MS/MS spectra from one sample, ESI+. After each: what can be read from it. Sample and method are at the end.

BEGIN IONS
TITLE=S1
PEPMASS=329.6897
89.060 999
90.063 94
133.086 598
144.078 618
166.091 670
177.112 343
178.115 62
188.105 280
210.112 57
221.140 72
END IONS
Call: Fragments with one fitting formula: 89.060 C4H9O2+. Commonly read as 89.060 (polyethylene glycol unit), though other structures fit. No confident formula. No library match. tR 193 s.

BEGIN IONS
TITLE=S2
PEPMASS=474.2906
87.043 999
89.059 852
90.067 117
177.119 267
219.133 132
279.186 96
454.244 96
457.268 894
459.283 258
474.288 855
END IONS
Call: Ion C20H44NO11+, likely [M+NH4]+ of C20H40O11; structure open. This scan alone may not settle the call. tR 192 s.
Structure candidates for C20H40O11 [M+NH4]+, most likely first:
- CC(=O)OCCOCCOCCOCCOCCOCCOCCOCCOCCO (in silico) 0.16
- not listed 0.84
Peak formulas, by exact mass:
- m/z 87.043 C4H7O2+
- m/z 89.059 C4H9O2+
- m/z 474.288 C20H44NO11+ precursor

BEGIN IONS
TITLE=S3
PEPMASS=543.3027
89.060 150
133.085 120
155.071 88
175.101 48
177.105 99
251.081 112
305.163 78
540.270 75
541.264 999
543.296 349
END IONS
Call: Tentative composition C24H47O13+. This scan alone may not settle the call. tR 178 s.

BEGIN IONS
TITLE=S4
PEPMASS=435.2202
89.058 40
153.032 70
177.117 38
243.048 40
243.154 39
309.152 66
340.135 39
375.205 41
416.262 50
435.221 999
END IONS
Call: Tentative composition C18H36NaO10+. This ion alone may not settle the call. tR 187 s.

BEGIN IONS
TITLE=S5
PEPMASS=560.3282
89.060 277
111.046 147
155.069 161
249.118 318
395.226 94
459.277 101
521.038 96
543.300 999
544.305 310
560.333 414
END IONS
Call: Ion C24H50NO13+, likely [M+NH4]+ of C24H46O13; structure open. This scan alone may not settle the call. tR 178 s.
Peak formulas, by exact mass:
- m/z 89.060 C4H9O2+
- m/z 395.226 C18H35O9+
- m/z 459.277 C20H43O11+
- m/z 543.300 C24H47O13+ loss of NH3
- m/z 560.333 C24H50NO13+ precursor

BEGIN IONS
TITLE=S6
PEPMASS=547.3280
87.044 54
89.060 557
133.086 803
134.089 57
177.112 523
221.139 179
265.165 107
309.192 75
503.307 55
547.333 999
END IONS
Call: Likely dodecaethylene glycol, OCCOCCOCCOCCOCCOCCOCCOCCOCCOCCOCCOCCO (C24H50O13, [M+H]+). Class: Organooxygen compounds. tR 185 s.
Structure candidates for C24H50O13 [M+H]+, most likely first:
- dodecaethylene glycol, OCCOCCOCCOCCOCCOCCOCCOCCOCCOCCOCCOCCO 0.71
- not listed 0.29
Peak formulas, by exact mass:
- m/z 87.044 C4H7O2+
- m/z 89.060 C4H9O2+
- m/z 177.112 C8H17O4+
- m/z 221.139 C10H21O5+
- m/z 265.165 C12H25O6+
- m/z 309.192 C14H29O7+
- m/z 503.307 C22H47O12+ loss of C2H4O
- m/z 547.333 C24H51O13+ precursor

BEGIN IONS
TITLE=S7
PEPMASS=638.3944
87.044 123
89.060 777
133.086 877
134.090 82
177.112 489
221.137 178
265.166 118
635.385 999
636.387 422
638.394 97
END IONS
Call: Ion C27H60NO15+, likely [M+NH4]+ of C27H56O15; structure open. tR 192 s.
Structure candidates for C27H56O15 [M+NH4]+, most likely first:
- OCCOCCOCCOCCOCCOCCOCCOCCOCCOCCOCCOCCOCCOCO (in silico) 0.06
- OCCOCCOCCOCCOCCOCCOCCOCCOCCOCCOCCOCCOCC(O)CO (in silico) 0.05
- not listed 0.89
Peak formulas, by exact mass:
- m/z 87.044 C4H7O2+
- m/z 89.060 C4H9O2+
- m/z 177.112 C8H17O4+
- m/z 221.137 C10H21O5+
- m/z 265.166 C15H23NO3+•

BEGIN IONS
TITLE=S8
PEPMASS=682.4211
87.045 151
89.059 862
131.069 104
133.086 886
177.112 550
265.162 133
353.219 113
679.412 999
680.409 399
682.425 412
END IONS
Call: Ion C29H64NO16+, likely [M+NH4]+ of C29H60O16; structure open. tR 195 s.
Peak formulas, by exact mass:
- m/z 87.045 C4H7O2+
- m/z 89.059 C4H9O2+
- m/z 131.069 C6H11O3+
- m/z 177.112 C8H17O4+
- m/z 353.219 C19H31NO5+•
- m/z 682.425 C29H64NO16+ precursor

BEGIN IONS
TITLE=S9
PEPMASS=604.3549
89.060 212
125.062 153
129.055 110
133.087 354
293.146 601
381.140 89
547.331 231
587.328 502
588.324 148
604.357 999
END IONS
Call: Ion formula C26H54NO14+; adduct and structure open. This scan alone may not settle the call. tR 183 s.
Peak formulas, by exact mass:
- m/z 89.060 C4H9O2+
- m/z 129.055 C6H9O3+
- m/z 547.331 C24H51O13+ loss of C2H3NO
- m/z 587.328 C26H51O14+ loss of NH3
- m/z 588.324 C25H50NO14+ loss of CH4
- m/z 604.357 C26H54NO14+ precursor

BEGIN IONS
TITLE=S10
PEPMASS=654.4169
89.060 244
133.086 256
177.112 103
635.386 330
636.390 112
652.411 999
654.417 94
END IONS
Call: Tentatively HO-PEG14-OH, OCCOCCOCCOCCOCCOCCOCCOCCOCCOCCOCCOCCOCCOCCO (C28H58O15, [M+NH4]+). The selected precursor is its M+2 isotope peak. tR 193 s.

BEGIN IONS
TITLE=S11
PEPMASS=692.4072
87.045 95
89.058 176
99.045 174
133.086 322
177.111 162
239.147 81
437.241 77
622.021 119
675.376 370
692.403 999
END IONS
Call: Ion formula C30H62NO16+; adduct and structure open. This scan alone may not settle the call. tR 191 s.

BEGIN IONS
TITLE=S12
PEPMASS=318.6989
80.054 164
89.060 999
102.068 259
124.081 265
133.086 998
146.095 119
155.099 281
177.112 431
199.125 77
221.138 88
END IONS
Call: Fragments with one fitting formula: 89.060 C4H9O2+. Commonly read as 89.060 (polyethylene glycol unit), though other structures fit. No confident formula. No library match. tR 192 s.

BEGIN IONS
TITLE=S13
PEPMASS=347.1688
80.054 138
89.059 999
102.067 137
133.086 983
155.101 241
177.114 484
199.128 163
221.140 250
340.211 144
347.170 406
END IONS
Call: Fragments with one fitting formula: 89.059 C4H9O2+. Commonly read as 89.059 (polyethylene glycol unit), though other structures fit. No confident formula. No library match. tR 196 s.

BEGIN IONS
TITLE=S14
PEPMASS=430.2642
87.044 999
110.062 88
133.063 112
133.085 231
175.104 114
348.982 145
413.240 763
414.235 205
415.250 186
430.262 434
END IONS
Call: Tentative composition C18H40NO10+. This ion alone may not settle the call. tR 186 s.
Peak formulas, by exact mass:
- m/z 87.044 C4H7O2+
- m/z 414.235 C17H36NO10+ loss of CH4
- m/z 430.262 C18H40NO10+ precursor

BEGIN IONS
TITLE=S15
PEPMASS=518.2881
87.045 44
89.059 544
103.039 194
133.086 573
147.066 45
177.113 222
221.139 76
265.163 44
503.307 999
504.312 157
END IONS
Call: Fragments with one fitting formula: 103.039 C4H7O3+, 89.059 C4H9O2+. Commonly read as 89.059 (polyethylene glycol unit), though other structures fit. No confident formula. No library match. tR 181 s.

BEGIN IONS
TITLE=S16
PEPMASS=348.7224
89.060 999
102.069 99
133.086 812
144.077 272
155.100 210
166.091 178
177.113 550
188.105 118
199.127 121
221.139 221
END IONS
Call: Fragments with one fitting formula: 89.060 C4H9O2+. Commonly read as 89.060 (polyethylene glycol unit), though other structures fit. No confident formula. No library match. tR 197 s.

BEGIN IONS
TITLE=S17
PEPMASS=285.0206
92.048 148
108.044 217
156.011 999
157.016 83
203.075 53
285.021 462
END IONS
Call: Likely Sulfachloropyridazine, Nc1ccc(S(=O)(=O)Nc2ccc(Cl)nn2)cc1 (C10H9ClN4O2S, [M+H]+). tR 182 s.
Structure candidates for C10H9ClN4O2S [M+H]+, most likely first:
- Sulfachloropyridazine, Nc1ccc(S(=O)(=O)Nc2ccc(Cl)nn2)cc1 0.88
- Sulfaclozine, Nc1ccc(S(=O)(=O)Nc2cncc(Cl)n2)cc1 0.04
- not listed 0.08
Peak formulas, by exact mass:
- m/z 108.044 C6H6NO+
- m/z 156.011 C6H6NO2S+
- m/z 285.021 C10H10ClN4O2S+ precursor

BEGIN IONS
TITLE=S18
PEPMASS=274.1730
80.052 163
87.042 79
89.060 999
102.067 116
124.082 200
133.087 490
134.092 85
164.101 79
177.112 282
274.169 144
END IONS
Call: Fragments with one fitting formula: 89.060 C4H9O2+. Commonly read as 89.060 (polyethylene glycol unit), though other structures fit. No confident formula. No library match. tR 185 s.

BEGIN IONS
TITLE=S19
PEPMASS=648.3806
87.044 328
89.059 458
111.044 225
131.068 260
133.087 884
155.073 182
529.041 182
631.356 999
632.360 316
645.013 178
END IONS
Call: Ion formula C28H58NO15+; adduct and structure open. This scan alone may not settle the call. tR 187 s.

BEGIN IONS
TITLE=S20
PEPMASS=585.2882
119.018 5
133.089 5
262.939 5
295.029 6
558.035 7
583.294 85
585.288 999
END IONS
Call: Tentative composition C24H50KO13+. This ion alone may not settle the call. tR 184 s.

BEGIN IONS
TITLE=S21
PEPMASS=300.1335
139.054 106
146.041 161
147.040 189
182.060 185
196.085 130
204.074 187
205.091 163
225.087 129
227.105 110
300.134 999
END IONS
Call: Tentative composition C11H19ClN7O+. This scan alone may not settle the call. tR 186 s.

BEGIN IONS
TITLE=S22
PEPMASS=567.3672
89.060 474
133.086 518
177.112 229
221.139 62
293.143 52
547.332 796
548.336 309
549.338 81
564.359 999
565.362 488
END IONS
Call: Fragments with one fitting formula: 89.060 C4H9O2+. Commonly read as 89.060 (polyethylene glycol unit), though other structures fit. No confident formula. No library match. tR 184 s.

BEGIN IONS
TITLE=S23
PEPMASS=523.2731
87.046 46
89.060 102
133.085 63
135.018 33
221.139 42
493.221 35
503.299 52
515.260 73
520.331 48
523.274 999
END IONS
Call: Tentative composition C22H44NaO12+. This ion alone may not settle the call. tR 197 s.

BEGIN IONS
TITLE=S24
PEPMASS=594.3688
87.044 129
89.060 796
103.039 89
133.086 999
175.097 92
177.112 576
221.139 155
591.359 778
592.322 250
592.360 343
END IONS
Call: Ion C25H56NO14+, likely [M+NH4]+ of C25H52O14; structure open. tR 187 s.
Structure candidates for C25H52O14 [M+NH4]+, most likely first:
- OCCOCCOCCOCCOCCOCCOCCOCCOCCOCCOCCOCCOCO (in silico) 0.08
- OCCOCCOCCOCCOCCOCCOCCOCCOCCOCCOCCOCC(O)CO (in silico) 0.05
- not listed 0.87
Peak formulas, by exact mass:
- m/z 87.044 C4H7O2+
- m/z 89.060 C4H9O2+
- m/z 103.039 C4H7O3+
- m/z 175.097 C8H15O4+
- m/z 177.112 C8H17O4+
- m/z 221.139 C10H21O5+

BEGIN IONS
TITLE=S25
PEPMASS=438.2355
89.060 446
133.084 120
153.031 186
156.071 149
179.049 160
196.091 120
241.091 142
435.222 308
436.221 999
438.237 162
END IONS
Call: Fragments with one fitting formula: 89.060 C4H9O2+. Commonly read as 89.060 (polyethylene glycol unit), though other structures fit. No confident formula. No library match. tR 186 s.

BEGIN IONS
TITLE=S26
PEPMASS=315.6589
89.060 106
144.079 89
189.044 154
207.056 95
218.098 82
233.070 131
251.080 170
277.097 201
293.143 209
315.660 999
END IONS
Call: Fragments with one fitting formula: 89.060 C4H9O2+. Commonly read as 89.060 (polyethylene glycol unit), though other structures fit. No confident formula. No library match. tR 189 s.

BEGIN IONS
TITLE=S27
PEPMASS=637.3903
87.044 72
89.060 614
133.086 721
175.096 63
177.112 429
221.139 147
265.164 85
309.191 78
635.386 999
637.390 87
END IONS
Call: Tentatively HO-PEG14-OH, OCCOCCOCCOCCOCCOCCOCCOCCOCCOCCOCCOCCOCCOCCO or a related isomer (C28H58O15, [M+H]+). The selected precursor is its M+2 isotope peak. tR 193 s.

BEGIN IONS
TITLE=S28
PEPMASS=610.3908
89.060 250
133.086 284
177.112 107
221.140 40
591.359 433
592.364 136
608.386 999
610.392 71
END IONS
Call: Fragments with one fitting formula: 89.060 C4H9O2+. Commonly read as 89.060 (polyethylene glycol unit), though other structures fit. No confident formula. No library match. tR 190 s.

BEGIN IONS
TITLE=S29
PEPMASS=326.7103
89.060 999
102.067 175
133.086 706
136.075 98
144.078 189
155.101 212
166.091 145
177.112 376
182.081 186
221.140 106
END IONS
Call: Fragments with one fitting formula: 89.060 C4H9O2+. Commonly read as 89.060 (polyethylene glycol unit), though other structures fit. No confident formula. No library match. tR 194 s.

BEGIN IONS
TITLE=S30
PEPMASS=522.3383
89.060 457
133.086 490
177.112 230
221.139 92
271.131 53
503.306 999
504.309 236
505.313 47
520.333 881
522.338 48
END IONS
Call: Fragments with one fitting formula: 89.060 C4H9O2+. Commonly read as 89.060 (polyethylene glycol unit), though other structures fit. No confident formula. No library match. tR 179 s.

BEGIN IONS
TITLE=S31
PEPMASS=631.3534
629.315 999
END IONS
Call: Tentative composition C28H55O15+. This scan alone may not settle the call. Some main peaks are unassigned, so the spectrum may be mixed. tR 188 s.

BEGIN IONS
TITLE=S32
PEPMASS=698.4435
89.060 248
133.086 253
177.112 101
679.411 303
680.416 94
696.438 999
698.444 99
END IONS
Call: Fragments with one fitting formula: 89.060 C4H9O2+. Commonly read as 89.060 (polyethylene glycol unit), though other structures fit. No confident formula. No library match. tR 196 s.

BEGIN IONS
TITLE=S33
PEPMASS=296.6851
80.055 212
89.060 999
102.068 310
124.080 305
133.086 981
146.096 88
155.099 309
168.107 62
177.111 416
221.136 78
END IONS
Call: Fragments with one fitting formula: 89.060 C4H9O2+. Commonly read as 89.060 (polyethylene glycol unit), though other structures fit. No confident formula. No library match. tR 189 s.

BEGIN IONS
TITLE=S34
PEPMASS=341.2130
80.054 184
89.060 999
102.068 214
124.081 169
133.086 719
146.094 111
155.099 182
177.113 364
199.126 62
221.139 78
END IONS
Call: Fragments with one fitting formula: 89.060 C4H9O2+. Commonly read as 89.060 (polyethylene glycol unit), though other structures fit. No confident formula. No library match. tR 196 s.

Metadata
Organism or sample type: Homo sapiens
Acquired on: maXis impact HD
Preparation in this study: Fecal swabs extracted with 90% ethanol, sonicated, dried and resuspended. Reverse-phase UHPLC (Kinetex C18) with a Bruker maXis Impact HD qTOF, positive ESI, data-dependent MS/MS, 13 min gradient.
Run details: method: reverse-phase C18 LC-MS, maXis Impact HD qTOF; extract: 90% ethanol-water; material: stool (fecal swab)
Data set: American Gut Phase 1 - Metabolomics
